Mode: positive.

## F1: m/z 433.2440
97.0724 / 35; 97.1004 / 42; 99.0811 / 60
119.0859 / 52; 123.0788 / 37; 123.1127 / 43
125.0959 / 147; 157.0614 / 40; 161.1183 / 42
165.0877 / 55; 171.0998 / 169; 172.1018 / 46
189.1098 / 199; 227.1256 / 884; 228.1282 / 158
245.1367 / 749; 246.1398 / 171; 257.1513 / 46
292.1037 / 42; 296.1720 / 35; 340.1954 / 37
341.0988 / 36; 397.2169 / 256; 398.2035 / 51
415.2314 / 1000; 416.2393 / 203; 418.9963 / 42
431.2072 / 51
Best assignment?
Neutral losses: H2O to 415.2314. Tentative composition C21H37O9+. Eluted at 148 s.

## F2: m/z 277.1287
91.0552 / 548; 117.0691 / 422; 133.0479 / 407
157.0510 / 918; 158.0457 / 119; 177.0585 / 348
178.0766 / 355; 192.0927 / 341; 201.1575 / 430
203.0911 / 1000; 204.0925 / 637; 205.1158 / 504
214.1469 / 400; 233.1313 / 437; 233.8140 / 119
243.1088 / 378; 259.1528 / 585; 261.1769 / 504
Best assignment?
Likely Triethyl citrate, CCOC(=O)CC(O)(CC(=O)OCC)C(=O)OCC (C12H20O7, [M+H]+). Some main peaks are unassigned, so the spectrum may be mixed. Eluted at 149 s.

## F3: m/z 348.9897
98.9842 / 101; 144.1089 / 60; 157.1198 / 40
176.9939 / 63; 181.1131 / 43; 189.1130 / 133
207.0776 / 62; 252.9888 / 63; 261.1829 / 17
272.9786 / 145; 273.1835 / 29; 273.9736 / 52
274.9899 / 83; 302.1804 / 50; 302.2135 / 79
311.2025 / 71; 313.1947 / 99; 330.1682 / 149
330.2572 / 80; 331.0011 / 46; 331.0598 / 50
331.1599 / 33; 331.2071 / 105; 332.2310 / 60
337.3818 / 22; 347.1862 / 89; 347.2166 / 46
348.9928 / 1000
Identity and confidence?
Neutral losses: C2H2O3 to 274.9899. Tentative composition C9H18Cl3NaO4P+. Another ion of the same compound would help confirm this. Eluted at 155 s.

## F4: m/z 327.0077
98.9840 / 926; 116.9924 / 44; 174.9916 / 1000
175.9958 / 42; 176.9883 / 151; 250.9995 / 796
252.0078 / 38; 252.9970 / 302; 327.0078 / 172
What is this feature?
Tentative composition C9H19Cl3O4P+. Confidence 0.80. Eluted at 156 s.
Ranked candidates for C9H18Cl3O4P [M+H]+: 0.38 Tris(2-chloropropyl) phosphate, CC(Cl)COP(=O)(OCC(C)Cl)OCC(C)Cl; 0.17 Tris(1-chloro-2-propyl)phosphate, CC(CCl)OP(=O)(OC(C)CCl)OC(C)CCl; 0.06 bis(1-chloropropan-2-yl) 2-chloropropyl phosphate, CC(Cl)COP(=O)(OC(C)CCl)OC(C)CCl; 0.04 1-chloropropan-2-yl bis(2-chloropropyl) phosphate, CC(Cl)COP(=O)(OCC(C)Cl)OC(C)CCl; 0.04 Tris(3-chloropropyl) phosphate, O=P(OCCCCl)(OCCCCl)OCCCCl; 0.31 not listed

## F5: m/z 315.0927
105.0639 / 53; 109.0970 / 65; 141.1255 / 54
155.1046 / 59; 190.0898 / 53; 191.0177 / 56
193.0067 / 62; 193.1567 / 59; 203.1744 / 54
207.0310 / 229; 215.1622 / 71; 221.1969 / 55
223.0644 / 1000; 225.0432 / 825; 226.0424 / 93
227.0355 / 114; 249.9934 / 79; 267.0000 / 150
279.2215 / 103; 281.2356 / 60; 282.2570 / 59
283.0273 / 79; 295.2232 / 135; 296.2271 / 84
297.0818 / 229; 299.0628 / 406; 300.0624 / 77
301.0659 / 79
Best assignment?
Likely siloxane background ion. A better scan would help confirm this. Confidence 0.93. Eluted at 161 s.

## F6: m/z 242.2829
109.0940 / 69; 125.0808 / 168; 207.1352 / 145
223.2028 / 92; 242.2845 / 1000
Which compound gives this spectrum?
Tentative composition C16H36N+. Eluted at 162 s.

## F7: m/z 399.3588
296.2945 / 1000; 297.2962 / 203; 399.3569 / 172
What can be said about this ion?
[M+H]+ of C23H46N2O3; probably pendecamaine, CCCCCCCCCCCCCCCC(=O)NCCC[N+](C)(C)CC(=O)[O-] or a near isomer. Likely class: Carboxylic acids and derivatives. Confidence 0.81. Eluted at 163 s.
Ranked candidates for C23H46N2O3 [M+H]+: 0.81 pendecamaine, CCCCCCCCCCCCCCCC(=O)NCCC[N+](C)(C)CC(=O)[O-]; 0.19 not listed

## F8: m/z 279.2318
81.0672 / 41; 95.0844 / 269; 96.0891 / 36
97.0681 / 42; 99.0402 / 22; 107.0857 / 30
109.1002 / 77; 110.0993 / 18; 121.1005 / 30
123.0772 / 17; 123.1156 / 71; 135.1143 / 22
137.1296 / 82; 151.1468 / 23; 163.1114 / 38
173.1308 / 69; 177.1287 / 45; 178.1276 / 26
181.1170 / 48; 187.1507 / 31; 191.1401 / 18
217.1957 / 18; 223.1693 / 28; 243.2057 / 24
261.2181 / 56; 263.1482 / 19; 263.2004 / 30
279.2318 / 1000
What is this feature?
Neutral losses: C4H8 to 223.1693. Composition C18H31O2+; not identified further. A better scan would help confirm this. Confidence 0.98. Eluted at 164 s.

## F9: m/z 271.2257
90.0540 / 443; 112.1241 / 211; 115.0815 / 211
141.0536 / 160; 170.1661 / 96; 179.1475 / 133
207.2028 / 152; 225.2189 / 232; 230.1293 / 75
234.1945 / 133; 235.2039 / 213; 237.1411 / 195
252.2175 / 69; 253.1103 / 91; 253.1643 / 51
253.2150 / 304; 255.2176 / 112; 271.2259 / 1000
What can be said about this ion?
Neutral losses: H2O to 253.2150, 2 H2O to 235.2039, CH2O2 to 225.2189. Tentative composition C16H31O3+. A better scan would help confirm this. Eluted at 164 s.

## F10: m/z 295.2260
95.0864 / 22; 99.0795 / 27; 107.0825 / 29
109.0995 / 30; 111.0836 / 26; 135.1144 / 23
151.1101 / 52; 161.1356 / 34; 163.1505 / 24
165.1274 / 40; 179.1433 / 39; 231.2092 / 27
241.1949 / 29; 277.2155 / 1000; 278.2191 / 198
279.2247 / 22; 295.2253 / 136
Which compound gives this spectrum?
Neutral losses: H2O to 277.2155. Composition C18H31O3+; not identified further. Confidence 1.00. Eluted at 167 s.

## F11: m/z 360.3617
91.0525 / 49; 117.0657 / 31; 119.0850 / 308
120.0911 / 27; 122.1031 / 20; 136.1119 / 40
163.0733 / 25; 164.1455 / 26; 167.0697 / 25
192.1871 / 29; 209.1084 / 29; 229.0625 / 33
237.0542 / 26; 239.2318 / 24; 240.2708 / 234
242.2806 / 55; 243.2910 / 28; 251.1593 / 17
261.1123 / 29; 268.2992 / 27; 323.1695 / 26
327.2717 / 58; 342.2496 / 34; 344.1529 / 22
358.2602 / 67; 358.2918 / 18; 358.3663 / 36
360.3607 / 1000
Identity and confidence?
Composition C25H46N+; not identified further. Eluted at 167 s.

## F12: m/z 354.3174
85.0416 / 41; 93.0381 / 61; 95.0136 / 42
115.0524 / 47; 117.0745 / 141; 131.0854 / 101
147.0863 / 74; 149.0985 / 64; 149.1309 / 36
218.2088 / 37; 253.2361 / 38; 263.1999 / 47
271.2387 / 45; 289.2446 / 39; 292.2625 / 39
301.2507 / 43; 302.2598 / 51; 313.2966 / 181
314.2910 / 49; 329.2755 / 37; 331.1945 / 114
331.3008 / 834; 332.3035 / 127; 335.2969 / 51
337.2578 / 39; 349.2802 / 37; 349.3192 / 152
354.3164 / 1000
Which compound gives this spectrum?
Small ions: 131.0854 C10H11+, 95.0136 C5H3O2+. Eluted at 171 s.

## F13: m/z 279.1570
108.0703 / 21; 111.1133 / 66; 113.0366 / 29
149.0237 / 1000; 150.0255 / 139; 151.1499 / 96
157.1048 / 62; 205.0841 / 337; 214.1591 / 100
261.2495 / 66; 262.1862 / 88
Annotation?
Likely formula C16H22O4 ([M+H]+, ion C16H23O4+). A better scan would help confirm this. Confidence 0.93. Eluted at 171 s.

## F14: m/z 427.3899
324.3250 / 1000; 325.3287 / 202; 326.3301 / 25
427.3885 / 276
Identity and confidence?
[M+H]+ of C25H50N2O3; a weak lead is carboxymethyl-dimethyl-[3-(octadecanoylamino)propyl]azanium, CCCCCCCCCCCCCCCCCC(=O)NCCC[N+](C)(C)CC(=O)[O-] or something close to it. Confidence 0.52. Eluted at 172 s.
Ranked candidates for C25H50N2O3 [M+H]+: 0.40 carboxymethyl-dimethyl-[3-(octadecanoylamino)propyl]azanium, CCCCCCCCCCCCCCCCCC(=O)NCCC[N+](C)(C)CC(=O)[O-]; 0.06 CC(C)CCCCCCCCCCCCCCC(=O)NCCC[N+](C)(C)CC(=O)[O-]; 0.54 not listed

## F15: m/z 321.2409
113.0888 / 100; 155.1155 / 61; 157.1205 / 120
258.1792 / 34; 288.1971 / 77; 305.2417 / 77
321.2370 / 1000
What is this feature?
Tentative composition C18H34NaO3+. Another ion of the same compound would help confirm this. Eluted at 173 s.

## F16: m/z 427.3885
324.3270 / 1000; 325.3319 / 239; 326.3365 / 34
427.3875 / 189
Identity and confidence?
[M+H]+ of C25H50N2O3; a weak lead is carboxymethyl-dimethyl-[3-(octadecanoylamino)propyl]azanium, CCCCCCCCCCCCCCCCCC(=O)NCCC[N+](C)(C)CC(=O)[O-] or something close to it. Confidence 0.52. Eluted at 173 s.
Ranked candidates for C25H50N2O3 [M+H]+: 0.40 carboxymethyl-dimethyl-[3-(octadecanoylamino)propyl]azanium, CCCCCCCCCCCCCCCCCC(=O)NCCC[N+](C)(C)CC(=O)[O-]; 0.06 CC(C)CCCCCCCCCCCCCCC(=O)NCCC[N+](C)(C)CC(=O)[O-]; 0.54 not listed

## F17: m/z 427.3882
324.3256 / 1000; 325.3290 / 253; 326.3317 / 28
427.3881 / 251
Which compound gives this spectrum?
[M+H]+ of C25H50N2O3; a weak lead is carboxymethyl-dimethyl-[3-(octadecanoylamino)propyl]azanium, CCCCCCCCCCCCCCCCCC(=O)NCCC[N+](C)(C)CC(=O)[O-] or something close to it. A better scan would help confirm this. Confidence 0.55. Eluted at 174 s.
Ranked candidates for C25H50N2O3 [M+H]+: 0.55 carboxymethyl-dimethyl-[3-(octadecanoylamino)propyl]azanium, CCCCCCCCCCCCCCCCCC(=O)NCCC[N+](C)(C)CC(=O)[O-]; 0.04 CC(C)CCCCCCCCCCCCCCC(=O)NCCC[N+](C)(C)CC(=O)[O-]; 0.41 not listed

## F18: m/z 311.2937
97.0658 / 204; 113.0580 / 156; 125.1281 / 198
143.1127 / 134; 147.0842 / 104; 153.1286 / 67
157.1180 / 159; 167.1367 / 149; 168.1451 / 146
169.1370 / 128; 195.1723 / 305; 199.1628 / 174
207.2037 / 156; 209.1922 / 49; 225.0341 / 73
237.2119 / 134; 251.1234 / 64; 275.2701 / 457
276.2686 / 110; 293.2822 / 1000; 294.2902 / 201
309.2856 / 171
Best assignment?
Neutral losses: H2O to 293.2822. Likely formula C20H38O2 ([M+H]+, ion C20H39O2+). Eluted at 178 s.

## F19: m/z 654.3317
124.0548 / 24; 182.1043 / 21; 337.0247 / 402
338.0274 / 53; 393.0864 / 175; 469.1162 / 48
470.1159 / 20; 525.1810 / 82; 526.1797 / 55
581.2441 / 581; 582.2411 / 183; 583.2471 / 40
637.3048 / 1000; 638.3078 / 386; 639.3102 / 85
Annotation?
Neutral losses: NH3 to 637.3048. Tentative composition C33H54NO8P2+. The call may need more than this one scan. Confidence 0.62. Eluted at 181 s.
Ranked candidates for C33H50O8P2 [M+NH4]+: 0.30 CC(C)(C)c1ccc(OP2(=O)OCC3(CO2)COP(=O)(Oc2ccc(C(C)(C)C)cc2C(C)(C)C)OC3)c(C(C)(C)C)c1; 0.70 not listed

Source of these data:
Mass spectrometer: maXis
Run details: run type: blank
Dataset: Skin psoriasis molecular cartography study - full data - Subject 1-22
